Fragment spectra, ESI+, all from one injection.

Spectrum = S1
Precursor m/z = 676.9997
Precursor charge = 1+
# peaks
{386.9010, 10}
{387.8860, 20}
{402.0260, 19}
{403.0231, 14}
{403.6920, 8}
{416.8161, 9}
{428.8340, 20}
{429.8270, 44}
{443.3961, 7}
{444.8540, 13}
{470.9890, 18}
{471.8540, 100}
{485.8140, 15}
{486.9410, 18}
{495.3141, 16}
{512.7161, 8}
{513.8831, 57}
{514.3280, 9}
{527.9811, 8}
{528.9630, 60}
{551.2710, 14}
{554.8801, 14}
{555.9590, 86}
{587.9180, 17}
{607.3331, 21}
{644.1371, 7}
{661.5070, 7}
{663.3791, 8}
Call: Reads as inorganic or metal-containing ion. (p = 0.65). Retention time: 38.8 min.

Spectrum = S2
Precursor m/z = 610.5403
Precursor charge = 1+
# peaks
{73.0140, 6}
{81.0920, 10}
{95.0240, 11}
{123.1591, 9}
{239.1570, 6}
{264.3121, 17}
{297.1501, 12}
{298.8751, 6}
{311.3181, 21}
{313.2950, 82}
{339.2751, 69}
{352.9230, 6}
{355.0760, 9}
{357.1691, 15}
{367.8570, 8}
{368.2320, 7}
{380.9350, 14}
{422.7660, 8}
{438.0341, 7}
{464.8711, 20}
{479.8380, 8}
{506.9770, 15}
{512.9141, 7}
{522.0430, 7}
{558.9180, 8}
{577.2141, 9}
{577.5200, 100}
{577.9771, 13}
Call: Tentative composition C37H72NO5+. Retention time: 38.8 min.

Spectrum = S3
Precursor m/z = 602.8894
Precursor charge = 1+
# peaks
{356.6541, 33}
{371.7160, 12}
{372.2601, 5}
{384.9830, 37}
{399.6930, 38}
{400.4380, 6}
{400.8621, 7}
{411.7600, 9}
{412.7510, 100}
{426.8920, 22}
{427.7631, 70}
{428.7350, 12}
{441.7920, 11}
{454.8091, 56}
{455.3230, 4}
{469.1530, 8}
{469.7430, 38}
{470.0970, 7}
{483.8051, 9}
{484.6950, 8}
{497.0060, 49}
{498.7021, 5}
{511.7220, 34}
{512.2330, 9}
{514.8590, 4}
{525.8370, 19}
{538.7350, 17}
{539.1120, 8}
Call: Reads as inorganic or metal-containing ion. (p = 0.65). Retention time: 38.8 min.

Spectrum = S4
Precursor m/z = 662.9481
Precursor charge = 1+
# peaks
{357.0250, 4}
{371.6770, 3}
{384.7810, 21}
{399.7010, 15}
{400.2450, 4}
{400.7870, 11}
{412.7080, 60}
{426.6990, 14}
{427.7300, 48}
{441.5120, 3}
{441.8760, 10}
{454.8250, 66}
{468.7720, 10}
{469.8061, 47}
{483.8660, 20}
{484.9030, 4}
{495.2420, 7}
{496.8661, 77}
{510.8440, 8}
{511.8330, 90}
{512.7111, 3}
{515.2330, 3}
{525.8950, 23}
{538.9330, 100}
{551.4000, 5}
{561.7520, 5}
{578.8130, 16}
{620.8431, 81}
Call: Reads as inorganic or metal-containing ion. (p = 0.65). Retention time: 38.8 min.

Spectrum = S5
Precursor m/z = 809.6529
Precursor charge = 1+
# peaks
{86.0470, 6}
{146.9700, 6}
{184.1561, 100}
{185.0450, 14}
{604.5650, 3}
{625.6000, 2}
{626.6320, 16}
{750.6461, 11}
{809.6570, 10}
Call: Probably SM 42:4;O2, C47H89N2O6P, as [M+H]+. A better scan would help confirm this. (p = 0.71). Retention time: 38.8 min.

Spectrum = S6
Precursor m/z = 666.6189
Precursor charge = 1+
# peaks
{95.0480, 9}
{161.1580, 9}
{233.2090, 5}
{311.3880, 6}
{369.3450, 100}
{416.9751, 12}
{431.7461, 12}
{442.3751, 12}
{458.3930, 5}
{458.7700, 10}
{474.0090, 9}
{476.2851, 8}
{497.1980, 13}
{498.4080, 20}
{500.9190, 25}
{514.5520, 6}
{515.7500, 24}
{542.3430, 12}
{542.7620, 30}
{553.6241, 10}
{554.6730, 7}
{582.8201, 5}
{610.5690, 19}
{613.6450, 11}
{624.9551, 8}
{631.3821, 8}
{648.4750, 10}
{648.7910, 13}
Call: Tentative composition C45H80NO2+. Much of the strong signal is not assigned to this ion. Retention time: 38.8 min.

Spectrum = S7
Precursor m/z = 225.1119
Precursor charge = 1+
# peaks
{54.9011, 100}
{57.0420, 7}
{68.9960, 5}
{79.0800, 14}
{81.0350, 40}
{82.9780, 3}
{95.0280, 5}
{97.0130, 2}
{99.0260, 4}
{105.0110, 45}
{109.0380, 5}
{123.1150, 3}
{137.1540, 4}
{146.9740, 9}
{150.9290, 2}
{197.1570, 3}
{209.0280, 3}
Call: Ion formula C12H17O4+; adduct and structure open. A better scan would help confirm this. Much of the strong signal is not assigned to this ion. Retention time: 38.8 min.

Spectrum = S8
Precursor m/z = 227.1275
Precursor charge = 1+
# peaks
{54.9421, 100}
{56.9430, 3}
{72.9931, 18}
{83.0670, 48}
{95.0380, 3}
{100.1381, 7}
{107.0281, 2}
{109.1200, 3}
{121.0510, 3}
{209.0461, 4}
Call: Tentative composition C12H19O4+. A better scan would help confirm this. Much of the strong signal is not assigned to this ion. Retention time: 38.8 min.

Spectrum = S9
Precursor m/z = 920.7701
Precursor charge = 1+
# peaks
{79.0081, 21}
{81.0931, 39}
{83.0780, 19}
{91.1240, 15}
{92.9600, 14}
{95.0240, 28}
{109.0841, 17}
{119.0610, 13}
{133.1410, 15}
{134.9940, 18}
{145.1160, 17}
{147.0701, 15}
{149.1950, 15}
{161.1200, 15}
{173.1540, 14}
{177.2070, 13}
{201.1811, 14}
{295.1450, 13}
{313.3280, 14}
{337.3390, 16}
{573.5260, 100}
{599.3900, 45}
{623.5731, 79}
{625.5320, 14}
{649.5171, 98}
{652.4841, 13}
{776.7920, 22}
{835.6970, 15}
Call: Ion formula C59H102NO6+; adduct and structure open. Much of the strong signal is not assigned to this ion. Retention time: 38.8 min.

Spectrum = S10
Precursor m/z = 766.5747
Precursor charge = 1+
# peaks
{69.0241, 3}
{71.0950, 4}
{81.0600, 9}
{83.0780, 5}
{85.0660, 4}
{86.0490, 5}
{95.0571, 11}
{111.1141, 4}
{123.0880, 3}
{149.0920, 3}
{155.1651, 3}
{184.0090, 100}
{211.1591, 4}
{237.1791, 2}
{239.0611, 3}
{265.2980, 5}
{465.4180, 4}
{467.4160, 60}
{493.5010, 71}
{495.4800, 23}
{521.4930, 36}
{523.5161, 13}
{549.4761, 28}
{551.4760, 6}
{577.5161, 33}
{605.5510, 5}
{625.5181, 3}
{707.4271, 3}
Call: Tentative composition C44H81NO7P+. A better scan would help confirm this. Retention time: 38.8 min.

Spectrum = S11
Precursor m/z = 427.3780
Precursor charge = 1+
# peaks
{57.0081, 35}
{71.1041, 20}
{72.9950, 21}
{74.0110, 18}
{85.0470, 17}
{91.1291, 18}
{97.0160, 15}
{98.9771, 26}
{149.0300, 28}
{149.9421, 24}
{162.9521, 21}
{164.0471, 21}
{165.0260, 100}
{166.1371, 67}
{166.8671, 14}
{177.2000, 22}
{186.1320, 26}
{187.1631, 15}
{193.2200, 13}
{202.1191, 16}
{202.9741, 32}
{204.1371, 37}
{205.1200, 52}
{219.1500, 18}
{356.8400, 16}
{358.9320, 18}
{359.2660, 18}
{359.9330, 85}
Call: Ion formula C26H51O4+; adduct and structure open. A better scan would help confirm this. Much of the strong signal is not assigned to this ion. Retention time: 38.8 min.

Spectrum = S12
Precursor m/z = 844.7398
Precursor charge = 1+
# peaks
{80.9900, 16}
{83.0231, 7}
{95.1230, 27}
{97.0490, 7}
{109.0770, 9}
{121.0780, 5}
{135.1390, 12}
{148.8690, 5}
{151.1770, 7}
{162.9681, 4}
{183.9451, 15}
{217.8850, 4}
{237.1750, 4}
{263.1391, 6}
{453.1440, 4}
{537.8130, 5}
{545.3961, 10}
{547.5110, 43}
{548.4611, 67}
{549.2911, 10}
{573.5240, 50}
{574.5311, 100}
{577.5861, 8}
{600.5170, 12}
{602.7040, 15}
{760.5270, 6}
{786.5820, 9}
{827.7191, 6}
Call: Tentative composition C53H98NO6+. Retention time: 38.8 min.

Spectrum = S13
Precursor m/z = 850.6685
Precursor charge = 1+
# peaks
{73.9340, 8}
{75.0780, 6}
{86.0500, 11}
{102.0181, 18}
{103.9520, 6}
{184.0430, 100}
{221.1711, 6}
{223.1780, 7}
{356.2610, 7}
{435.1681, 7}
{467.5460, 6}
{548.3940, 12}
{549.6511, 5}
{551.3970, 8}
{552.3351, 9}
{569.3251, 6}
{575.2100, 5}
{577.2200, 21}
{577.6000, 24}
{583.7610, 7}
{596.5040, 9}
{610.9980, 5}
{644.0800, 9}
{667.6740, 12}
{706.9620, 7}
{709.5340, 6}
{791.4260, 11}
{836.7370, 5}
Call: Tentatively the lipid PC O-42:5 (C50H92NO7P, [M+H]+). A better scan would help confirm this. (p = 0.69). Retention time: 38.8 min.
Peak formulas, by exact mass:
  m/z 102.0181 C3H4NO3+
  m/z 596.5040 C39H66NO3+
  m/z 667.6740 C47H87O+

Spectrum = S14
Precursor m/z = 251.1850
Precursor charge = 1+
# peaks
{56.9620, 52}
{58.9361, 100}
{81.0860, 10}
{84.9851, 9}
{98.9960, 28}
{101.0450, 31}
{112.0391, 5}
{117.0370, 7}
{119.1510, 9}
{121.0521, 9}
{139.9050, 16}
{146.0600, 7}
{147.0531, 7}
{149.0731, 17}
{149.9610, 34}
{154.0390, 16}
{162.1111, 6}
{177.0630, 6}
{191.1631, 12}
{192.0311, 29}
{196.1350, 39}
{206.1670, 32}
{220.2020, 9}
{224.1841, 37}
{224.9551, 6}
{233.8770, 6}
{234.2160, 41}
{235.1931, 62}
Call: Losses from the precursor: C2H4O2 to 191.1631. Retention time: 38.8 min.

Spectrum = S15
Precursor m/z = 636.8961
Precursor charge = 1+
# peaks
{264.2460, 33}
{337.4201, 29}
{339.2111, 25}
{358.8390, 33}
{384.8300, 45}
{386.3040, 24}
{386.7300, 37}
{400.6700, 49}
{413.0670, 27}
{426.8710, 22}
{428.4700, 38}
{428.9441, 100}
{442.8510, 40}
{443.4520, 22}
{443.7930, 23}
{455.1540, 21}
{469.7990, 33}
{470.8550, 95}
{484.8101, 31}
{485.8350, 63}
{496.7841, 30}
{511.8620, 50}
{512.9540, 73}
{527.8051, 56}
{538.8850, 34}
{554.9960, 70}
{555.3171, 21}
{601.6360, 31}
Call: Reads as inorganic or metal-containing ion. (p = 0.65). Retention time: 38.8 min.

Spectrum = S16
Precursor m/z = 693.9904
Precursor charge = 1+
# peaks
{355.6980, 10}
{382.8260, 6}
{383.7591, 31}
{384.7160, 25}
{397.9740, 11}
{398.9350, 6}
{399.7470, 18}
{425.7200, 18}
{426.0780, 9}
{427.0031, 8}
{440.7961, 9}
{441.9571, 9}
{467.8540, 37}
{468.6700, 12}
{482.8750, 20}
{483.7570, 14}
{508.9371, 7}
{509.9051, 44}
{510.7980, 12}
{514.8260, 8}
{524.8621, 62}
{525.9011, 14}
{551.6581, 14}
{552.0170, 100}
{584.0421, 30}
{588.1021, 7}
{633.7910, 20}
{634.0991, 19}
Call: Reads as inorganic or metal-containing ion. (p = 0.65). Retention time: 38.8 min.

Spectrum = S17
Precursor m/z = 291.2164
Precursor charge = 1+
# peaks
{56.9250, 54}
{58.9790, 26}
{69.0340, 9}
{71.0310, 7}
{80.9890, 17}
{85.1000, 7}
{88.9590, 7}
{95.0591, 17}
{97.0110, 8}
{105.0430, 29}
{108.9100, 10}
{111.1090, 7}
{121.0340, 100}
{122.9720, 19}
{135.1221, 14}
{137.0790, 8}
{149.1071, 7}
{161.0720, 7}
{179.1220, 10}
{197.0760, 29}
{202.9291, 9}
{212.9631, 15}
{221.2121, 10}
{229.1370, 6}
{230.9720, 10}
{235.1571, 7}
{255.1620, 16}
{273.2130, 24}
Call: Not annotated. Retention time: 38.8 min.

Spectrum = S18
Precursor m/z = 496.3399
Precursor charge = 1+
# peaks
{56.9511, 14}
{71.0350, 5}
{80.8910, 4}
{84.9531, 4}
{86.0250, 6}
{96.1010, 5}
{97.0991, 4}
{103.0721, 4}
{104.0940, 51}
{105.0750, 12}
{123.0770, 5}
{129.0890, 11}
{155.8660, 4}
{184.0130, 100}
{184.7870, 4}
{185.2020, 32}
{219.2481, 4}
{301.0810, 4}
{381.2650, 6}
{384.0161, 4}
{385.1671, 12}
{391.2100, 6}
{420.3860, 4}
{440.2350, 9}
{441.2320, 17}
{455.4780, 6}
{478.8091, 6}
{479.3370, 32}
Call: Tentative composition C24H51NO7P+. A better scan would help confirm this. Retention time: 38.9 min.

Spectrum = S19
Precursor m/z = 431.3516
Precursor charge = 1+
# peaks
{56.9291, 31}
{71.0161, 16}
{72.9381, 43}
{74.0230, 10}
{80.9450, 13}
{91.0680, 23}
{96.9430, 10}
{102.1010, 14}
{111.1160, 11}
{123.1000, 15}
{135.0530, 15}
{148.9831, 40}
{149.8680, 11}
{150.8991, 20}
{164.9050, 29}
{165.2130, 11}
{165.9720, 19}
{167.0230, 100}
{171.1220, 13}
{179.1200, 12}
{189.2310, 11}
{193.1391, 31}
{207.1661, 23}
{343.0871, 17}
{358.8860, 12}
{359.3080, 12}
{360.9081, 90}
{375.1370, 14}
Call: No annotation. Retention time: 38.9 min.

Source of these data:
Species: Homo sapiens
Instrument: Orbitrap Eclipse
Preparation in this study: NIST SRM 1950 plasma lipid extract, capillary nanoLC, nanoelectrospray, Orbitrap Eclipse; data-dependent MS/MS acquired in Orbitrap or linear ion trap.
Method: MS/MS in quadrupole linear ion trap
Material: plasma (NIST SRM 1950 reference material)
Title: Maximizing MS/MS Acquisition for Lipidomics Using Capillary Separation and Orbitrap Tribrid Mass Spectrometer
Keywords: lipidomics, nanoLC, tribrid instrument
